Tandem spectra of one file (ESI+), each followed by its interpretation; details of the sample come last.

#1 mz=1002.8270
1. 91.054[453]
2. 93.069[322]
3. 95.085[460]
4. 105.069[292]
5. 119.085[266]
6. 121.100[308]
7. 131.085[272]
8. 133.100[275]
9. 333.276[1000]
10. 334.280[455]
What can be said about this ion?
Low-mass fragments fit 133.100 C10H13+, 131.085 C10H11+, 121.100 C9H13+, 119.085 C9H11+, 105.069 C8H9+, 95.085 C7H11+, 93.069 C7H9+, 91.054 C7H7+. Possible markers: 91.054 (benzyl or tropylium). Retention time: 69.9 min.

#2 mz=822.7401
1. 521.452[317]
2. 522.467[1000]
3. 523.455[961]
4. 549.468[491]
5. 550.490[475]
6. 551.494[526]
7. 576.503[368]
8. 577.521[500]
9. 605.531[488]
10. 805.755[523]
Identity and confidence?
Ion formula probably C51H98NO6+. What was isolated is the M+2 isotope of that ion. Retention time: 69.1 min.

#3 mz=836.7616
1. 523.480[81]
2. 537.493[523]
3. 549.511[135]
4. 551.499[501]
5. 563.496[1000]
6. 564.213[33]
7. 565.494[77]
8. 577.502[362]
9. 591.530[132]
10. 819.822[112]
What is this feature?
The ion is C52H102NO6+. A better scan would help confirm this. Retention time: 70.3 min.

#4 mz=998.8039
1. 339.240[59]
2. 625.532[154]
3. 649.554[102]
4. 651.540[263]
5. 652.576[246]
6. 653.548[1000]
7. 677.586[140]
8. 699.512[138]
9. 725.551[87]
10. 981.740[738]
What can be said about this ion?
Ion formula probably C65H108NO6+. A better scan would help confirm this. Estimated probability 0.55. Retention time: 69.4 min.

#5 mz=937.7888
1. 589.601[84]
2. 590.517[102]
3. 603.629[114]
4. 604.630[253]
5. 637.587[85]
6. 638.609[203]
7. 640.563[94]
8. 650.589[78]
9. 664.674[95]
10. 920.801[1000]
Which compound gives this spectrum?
Ion formula probably C59H105N2O6+. Another ion of the same compound would help confirm this. Retention time: 69.7 min.

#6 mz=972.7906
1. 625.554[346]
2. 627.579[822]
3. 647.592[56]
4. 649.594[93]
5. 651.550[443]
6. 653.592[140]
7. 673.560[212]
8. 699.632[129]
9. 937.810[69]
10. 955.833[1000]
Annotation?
Fragments: 651.550 C40H75O6+, 647.592 C42H79O4+. Ion formula probably C63H106NO6+. Retention time: 69.2 min.

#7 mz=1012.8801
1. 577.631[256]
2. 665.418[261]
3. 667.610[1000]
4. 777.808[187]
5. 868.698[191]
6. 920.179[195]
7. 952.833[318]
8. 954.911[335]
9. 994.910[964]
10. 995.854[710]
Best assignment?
Losses from the precursor: NH3 to 995.854. Ion formula probably C64H118NO7+. Retention time: 70.1 min.

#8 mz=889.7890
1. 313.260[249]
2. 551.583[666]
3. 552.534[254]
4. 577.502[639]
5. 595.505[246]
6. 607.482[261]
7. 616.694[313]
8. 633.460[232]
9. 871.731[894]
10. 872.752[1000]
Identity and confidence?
Ion formula probably C55H105N2O6+. Another ion of the same compound would help confirm this. Retention time: 70.0 min.

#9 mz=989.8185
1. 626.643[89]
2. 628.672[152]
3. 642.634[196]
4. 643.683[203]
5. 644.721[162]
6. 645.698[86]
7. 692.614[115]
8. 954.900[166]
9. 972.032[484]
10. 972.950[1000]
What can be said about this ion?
Ion formula probably C63H109N2O6+. Another ion of the same compound would help confirm this. Some main peaks are unassigned, so the spectrum may be mixed. Retention time: 69.8 min.

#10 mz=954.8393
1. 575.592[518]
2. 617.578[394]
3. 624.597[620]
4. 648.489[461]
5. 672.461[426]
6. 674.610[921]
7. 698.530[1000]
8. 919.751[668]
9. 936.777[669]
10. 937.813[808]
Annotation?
Losses from the precursor: NH3 to 937.813. The ion is C61H112NO6+. Retention time: 69.5 min.

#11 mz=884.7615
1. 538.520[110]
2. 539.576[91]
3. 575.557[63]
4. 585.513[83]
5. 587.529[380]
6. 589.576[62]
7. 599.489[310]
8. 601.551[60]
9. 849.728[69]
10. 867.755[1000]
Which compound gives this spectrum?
Ion formula probably C56H102NO6+. Some main peaks are unassigned, so the spectrum may be mixed. Retention time: 69.1 min.

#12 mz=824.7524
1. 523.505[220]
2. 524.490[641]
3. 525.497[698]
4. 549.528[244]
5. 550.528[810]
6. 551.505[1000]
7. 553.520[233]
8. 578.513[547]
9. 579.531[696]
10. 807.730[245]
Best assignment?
Losses from the precursor: NH3 to 807.730. Ion formula probably C51H100NO6+. What was isolated is the M+2 isotope of that ion. Retention time: 69.8 min.

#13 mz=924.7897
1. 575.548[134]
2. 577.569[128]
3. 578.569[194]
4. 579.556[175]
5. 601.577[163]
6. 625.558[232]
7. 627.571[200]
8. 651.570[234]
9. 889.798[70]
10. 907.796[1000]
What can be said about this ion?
The ion is C59H106NO6+. A better scan would help confirm this. Estimated probability 0.94. Retention time: 69.8 min.

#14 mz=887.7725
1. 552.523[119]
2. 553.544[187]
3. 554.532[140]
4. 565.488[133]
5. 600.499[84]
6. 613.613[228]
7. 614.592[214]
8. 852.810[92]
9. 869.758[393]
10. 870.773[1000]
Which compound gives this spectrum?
Ion formula probably C55H103N2O6+. Another ion of the same compound would help confirm this. Estimated probability 0.52. Retention time: 69.5 min.

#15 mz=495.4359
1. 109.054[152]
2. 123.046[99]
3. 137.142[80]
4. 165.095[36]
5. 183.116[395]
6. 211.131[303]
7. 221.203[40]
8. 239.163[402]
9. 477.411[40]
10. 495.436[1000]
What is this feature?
Ion formula probably C31H59O4+. Retention time: 69.0 min.

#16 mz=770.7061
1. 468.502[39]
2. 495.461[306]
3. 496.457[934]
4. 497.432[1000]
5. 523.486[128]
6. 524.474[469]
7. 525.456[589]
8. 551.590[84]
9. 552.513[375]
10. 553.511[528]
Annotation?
Ion formula probably C47H94NO6+. What was isolated is the M+2 isotope of that ion. Retention time: 69.0 min.

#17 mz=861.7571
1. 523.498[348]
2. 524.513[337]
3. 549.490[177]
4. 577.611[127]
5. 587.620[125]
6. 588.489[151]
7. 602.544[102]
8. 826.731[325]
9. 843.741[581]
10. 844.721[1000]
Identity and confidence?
Ion formula probably C53H101N2O6+. Another ion of the same compound would help confirm this. Retention time: 69.1 min.

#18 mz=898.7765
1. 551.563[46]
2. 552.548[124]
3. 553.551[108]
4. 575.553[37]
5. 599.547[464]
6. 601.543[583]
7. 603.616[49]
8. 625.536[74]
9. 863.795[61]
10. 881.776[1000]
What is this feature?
Ion formula probably C57H104NO6+. A better scan would help confirm this. Estimated probability 0.90. Retention time: 69.5 min.

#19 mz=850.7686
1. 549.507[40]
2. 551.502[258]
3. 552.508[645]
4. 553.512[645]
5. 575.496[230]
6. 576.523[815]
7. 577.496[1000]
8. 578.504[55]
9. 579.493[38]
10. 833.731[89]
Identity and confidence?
The ion is C53H102NO6+. What was isolated is the M+2 isotope of that ion. Retention time: 70.2 min.

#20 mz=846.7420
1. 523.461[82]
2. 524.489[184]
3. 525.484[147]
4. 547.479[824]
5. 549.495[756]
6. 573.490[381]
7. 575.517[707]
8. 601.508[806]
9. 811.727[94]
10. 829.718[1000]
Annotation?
Losses from the precursor: NH3 to 829.718. Ion formula probably C53H98NO6+. What was isolated is the M+2 isotope of that ion. Retention time: 69.1 min.

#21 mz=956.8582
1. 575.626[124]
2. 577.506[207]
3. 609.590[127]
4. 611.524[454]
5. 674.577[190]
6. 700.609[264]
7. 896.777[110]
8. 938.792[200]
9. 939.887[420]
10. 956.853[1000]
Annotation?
Ion formula probably C61H114NO6+. Retention time: 70.1 min.

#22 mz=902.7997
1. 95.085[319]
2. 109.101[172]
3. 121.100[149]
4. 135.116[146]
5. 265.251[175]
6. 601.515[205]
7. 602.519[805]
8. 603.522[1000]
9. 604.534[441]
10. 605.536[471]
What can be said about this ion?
Low-mass fragments fit 135.116 C10H15+, 121.100 C9H13+, 109.101 C8H13+, 95.085 C7H11+. Retention time: 70.1 min.

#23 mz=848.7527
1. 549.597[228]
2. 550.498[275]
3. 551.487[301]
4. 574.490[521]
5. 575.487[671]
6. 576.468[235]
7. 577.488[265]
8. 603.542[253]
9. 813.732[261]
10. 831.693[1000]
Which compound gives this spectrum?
Ion formula probably C53H100NO6+. What was isolated is the M+2 isotope of that ion. Retention time: 69.4 min.

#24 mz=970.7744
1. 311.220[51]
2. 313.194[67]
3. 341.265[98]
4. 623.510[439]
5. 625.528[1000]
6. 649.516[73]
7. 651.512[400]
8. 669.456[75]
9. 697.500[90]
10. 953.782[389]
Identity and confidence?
Ion formula probably C63H104NO6+. Estimated probability 0.75. Retention time: 69.1 min.

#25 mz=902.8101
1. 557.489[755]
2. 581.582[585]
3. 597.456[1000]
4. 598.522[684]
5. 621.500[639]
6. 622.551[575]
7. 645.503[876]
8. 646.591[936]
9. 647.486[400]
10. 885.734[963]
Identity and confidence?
Ion formula probably C57H108NO6+. Retention time: 69.2 min.

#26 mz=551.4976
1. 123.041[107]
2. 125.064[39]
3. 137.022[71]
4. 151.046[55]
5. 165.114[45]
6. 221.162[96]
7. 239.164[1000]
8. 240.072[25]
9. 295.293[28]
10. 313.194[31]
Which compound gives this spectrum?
The ion is C35H67O4+. A better scan would help confirm this. Retention time: 70.1 min.

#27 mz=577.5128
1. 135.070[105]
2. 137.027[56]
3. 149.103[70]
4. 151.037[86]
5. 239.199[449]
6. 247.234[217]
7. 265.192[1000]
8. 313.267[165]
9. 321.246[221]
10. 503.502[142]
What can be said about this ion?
Ion C37H69O4+, likely [M+H-H2O]+ of C37H70O5; structure open. A better scan would help confirm this. Estimated probability 0.88. Retention time: 70.0 min.

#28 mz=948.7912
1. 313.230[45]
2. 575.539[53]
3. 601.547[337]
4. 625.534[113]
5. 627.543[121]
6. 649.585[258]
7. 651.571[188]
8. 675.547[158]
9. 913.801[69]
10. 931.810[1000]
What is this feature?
Ion formula probably C61H106NO6+. A better scan would help confirm this. Retention time: 69.4 min.

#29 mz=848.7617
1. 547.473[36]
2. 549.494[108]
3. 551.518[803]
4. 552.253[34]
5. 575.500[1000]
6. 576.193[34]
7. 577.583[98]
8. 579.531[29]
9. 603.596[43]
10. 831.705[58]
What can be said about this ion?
Ion C53H102NO6+, likely [M+NH4]+ of C53H98O6; structure open. A better scan would help confirm this. Estimated probability 0.92. Retention time: 70.3 min.

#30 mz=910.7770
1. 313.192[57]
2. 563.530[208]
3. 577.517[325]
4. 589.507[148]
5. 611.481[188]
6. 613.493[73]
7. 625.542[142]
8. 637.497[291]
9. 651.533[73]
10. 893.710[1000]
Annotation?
Ion formula probably C58H104NO6+. Some main peaks are unassigned, so the spectrum may be mixed. Retention time: 69.5 min.

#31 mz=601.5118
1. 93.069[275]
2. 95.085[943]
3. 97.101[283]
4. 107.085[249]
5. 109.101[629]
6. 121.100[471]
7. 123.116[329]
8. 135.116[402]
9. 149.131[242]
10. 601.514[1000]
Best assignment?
Peaks explained: 121.100 C9H13+, 109.101 C8H13+, 95.085 C7H11+. Ion C39H69O4+, likely [M+H-H2O]+ of C39H70O5; structure open. Estimated probability 0.85. Retention time: 69.5 min.

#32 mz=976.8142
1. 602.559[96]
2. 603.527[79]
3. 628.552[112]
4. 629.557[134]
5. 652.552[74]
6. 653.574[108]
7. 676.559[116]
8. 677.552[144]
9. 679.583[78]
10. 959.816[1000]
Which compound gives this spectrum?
Ion formula probably C63H108NO6+. What was isolated is the M+2 isotope of that ion. Retention time: 69.6 min.

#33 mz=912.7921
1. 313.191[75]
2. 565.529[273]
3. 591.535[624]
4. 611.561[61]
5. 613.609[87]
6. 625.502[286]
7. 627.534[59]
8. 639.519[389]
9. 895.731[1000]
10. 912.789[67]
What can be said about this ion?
Assigned ions: 613.609 C39H81O4+, 565.529 C40H69O+. Ion formula probably C58H106NO6+. Estimated probability 0.80. Retention time: 70.3 min.

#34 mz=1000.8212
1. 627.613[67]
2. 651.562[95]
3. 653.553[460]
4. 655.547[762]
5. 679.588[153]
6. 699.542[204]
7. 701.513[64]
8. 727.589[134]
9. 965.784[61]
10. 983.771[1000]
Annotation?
Ion formula probably C65H110NO6+. Estimated probability 0.58. Retention time: 70.0 min.

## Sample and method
Source: Mus musculus
Preparation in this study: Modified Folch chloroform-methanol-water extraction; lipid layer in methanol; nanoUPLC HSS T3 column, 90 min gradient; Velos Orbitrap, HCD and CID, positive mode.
Sample metadata: material: lung; strain: C57BL/6J; method: LC-MS/MS lipidomics, HSS T3 column, Velos Orbitrap, positive mode
Project: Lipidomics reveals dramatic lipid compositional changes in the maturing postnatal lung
